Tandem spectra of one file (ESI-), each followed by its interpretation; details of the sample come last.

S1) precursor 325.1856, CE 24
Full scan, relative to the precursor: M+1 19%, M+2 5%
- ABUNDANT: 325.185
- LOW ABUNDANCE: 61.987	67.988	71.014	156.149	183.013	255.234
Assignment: Ion formula C18H29O3S-; adduct and structure open. This scan alone may not settle the call. RT 609 s.

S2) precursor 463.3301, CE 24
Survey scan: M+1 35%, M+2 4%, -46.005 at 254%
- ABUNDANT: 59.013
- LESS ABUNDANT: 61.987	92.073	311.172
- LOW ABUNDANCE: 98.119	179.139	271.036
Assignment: No confident match or formula. RT 613 s.

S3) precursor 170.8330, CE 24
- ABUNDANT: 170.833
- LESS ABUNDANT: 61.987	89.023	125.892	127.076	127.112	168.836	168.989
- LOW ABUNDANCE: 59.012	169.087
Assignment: Not annotated. The spectrum may be mixed. RT 609 s.

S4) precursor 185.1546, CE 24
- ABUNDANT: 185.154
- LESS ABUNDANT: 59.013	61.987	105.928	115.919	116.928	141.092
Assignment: Best ion formula, uncertain: C11H21O2-. This scan alone may not settle the call. The spectrum may be mixed. RT 604 s.

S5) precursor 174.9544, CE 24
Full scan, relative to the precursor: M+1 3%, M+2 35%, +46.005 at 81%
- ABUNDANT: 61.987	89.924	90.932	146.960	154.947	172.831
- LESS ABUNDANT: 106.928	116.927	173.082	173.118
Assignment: Reads as inorganic or metal-containing ion. Confidence 0.80. RT 608 s.

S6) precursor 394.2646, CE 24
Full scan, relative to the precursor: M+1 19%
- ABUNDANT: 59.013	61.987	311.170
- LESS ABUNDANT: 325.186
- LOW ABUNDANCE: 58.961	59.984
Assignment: Ranked ion formulas (unconfirmed): C19H40NO5S- (48% of fragment height). RT 605 s.

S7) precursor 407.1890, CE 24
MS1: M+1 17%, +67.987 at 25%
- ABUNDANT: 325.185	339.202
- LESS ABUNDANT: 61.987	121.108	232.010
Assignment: No annotation. RT 606 s.

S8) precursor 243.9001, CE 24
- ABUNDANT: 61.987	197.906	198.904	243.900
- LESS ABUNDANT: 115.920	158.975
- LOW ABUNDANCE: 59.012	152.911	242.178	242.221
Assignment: Reads as inorganic or metal-containing ion. Confidence 0.80. RT 615 s.

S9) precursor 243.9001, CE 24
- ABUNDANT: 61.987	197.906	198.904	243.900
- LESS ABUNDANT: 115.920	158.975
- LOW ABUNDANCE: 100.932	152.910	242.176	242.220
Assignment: Reads as inorganic or metal-containing ion. Confidence 0.80. RT 604 s.

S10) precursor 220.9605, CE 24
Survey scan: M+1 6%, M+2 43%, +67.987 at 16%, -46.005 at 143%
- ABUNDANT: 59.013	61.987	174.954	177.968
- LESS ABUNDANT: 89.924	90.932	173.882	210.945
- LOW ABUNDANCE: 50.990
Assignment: Reads as inorganic or metal-containing ion. Confidence 0.80. RT 604 s.

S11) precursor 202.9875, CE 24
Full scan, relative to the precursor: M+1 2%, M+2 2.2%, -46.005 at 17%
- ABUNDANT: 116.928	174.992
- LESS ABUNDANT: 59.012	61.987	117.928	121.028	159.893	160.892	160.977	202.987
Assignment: Precursor loses CO to 174.992, C2H2O to 160.977. RT 610 s.

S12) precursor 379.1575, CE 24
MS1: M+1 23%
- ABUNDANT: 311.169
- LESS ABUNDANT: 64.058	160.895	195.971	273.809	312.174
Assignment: Best ion formula, uncertain: C18H28NaO5S-. This ion alone may not settle the call. Confidence 0.64. RT 602 s.

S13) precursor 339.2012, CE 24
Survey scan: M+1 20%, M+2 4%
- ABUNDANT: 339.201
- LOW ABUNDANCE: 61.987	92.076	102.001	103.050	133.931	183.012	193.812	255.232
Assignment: Best ion formula, uncertain: C19H31O3S-. This scan alone may not settle the call. RT 607 s.

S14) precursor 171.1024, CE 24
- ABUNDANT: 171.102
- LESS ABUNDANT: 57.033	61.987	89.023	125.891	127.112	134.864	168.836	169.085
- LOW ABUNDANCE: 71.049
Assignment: Precursor loses CO2 to 127.112. The spectrum may be mixed. RT 609 s.

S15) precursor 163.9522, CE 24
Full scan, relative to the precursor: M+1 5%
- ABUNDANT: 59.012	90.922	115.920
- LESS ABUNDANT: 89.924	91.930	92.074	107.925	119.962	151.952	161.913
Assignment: Reads as inorganic or metal-containing ion. Confidence 0.80. RT 602 s.

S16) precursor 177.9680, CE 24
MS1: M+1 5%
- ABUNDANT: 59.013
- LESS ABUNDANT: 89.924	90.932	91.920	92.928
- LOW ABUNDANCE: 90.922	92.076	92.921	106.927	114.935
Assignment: Reads as inorganic or metal-containing ion. Confidence 0.80. RT 614 s.

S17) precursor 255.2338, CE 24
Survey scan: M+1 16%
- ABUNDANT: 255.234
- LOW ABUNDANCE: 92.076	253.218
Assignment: C16H31O2-; most likely C16H32O2 as [M-H]-. No structure assigned. RT 608 s.

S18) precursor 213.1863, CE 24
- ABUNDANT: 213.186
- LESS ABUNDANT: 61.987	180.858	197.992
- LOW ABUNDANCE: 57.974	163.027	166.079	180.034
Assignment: Best ion formula, uncertain: C13H25O2-. This scan alone may not settle the call. The spectrum may be mixed. RT 609 s.

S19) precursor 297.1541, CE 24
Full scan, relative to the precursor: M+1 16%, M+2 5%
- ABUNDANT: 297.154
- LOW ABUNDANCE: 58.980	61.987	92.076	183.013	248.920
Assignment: Ion formula C16H25O3S-; adduct and structure open. This scan alone may not settle the call. RT 612 s.

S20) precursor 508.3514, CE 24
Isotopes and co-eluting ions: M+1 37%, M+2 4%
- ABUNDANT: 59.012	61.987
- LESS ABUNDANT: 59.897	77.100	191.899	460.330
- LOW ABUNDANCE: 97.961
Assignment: Ranked ion formulas (unconfirmed): C25H50NO9- (63% of fragment height). RT 613 s.

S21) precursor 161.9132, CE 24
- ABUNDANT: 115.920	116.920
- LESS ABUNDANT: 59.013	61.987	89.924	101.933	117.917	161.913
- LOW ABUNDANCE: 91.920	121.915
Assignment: Reads as inorganic or metal-containing ion. Confidence 0.80. The spectrum may be mixed. RT 613 s.

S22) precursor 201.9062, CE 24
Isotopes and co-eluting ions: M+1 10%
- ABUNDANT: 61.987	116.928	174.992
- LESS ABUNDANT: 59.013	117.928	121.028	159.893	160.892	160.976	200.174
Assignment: Reads as inorganic or metal-containing ion. Confidence 0.80. RT 614 s.

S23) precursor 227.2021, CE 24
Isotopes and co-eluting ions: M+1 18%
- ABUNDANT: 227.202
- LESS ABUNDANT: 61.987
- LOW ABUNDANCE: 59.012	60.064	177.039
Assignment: Best ion formula, uncertain: C14H27O2-. RT 614 s.

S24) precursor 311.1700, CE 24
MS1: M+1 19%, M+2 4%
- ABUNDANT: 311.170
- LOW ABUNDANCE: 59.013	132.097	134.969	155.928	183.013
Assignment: C17H27O3S-; most likely C17H28O3S as [M-H]-. No structure assigned. Likely class: Benzene and substituted derivatives. This scan alone may not settle the call. Confidence 0.91. RT 605 s.

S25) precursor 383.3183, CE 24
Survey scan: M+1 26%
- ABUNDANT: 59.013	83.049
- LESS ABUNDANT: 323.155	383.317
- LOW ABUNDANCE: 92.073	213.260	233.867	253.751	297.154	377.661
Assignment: Peaks explained: 83.049 C5H7O-, 59.013 C2H3O2-. Best ion formula, uncertain: C23H43O4-. Confidence 0.58. RT 614 s.
Possible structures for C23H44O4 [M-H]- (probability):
  6-heptadecan-9-yloxy-6-oxohexanoic acid, CCCCCCCCC(CCCCCCCC)OC(=O)CCCCC(=O)O, p=0.07
  6-heptadecoxy-6-oxohexanoic acid, CCCCCCCCCCCCCCCCCOC(=O)CCCCC(=O)O, p=0.03
  other, p=0.90

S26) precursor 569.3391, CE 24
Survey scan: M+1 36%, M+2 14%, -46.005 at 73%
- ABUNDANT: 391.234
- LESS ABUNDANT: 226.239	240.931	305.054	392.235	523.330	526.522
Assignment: Ranked ion formulas (unconfirmed): C27H55O8P2- (76% of fragment height). RT 607 s.

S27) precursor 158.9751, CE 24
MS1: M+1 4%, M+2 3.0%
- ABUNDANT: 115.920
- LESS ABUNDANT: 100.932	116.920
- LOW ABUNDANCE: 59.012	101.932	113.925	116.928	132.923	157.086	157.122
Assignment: Reads as inorganic or metal-containing ion. Confidence 0.80. RT 612 s.

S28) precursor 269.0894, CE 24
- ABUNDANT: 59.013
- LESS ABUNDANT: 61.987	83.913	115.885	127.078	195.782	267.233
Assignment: Ranked ion formulas (unconfirmed): C9H17O9- (40% of fragment height). The spectrum may be mixed. RT 612 s.

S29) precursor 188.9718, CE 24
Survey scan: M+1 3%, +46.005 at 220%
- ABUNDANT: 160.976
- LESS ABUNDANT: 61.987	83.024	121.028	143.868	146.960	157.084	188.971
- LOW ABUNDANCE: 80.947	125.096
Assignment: Precursor loses CO to 160.976. RT 608 s.

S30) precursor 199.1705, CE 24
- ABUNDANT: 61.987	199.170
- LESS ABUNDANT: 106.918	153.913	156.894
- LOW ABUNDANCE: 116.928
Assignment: Reads as inorganic or metal-containing ion. Confidence 0.80. The spectrum may be mixed. RT 605 s.

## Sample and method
Organism: Homo sapiens
Instrument: Thermo Q Exactive Orbitrap
Preparation in this study: Cells extracted with cold methanol (2e6 cells/mL), 30 min at -20C, clarified by centrifugation. Reversed-phase UPLC HSS T3, Q Exactive Orbitrap, top10 DDA, positive and negative modes; LipidSearch.
Run details: material: cultured cells; genotype: IFITM3 overexpression; strain: K562; group: K562 Oe-IFITM3; chromatography: Reversed phase; ACQUITY UPLC HSS T3 (150 x 2.1mm,1.8um)
Dataset: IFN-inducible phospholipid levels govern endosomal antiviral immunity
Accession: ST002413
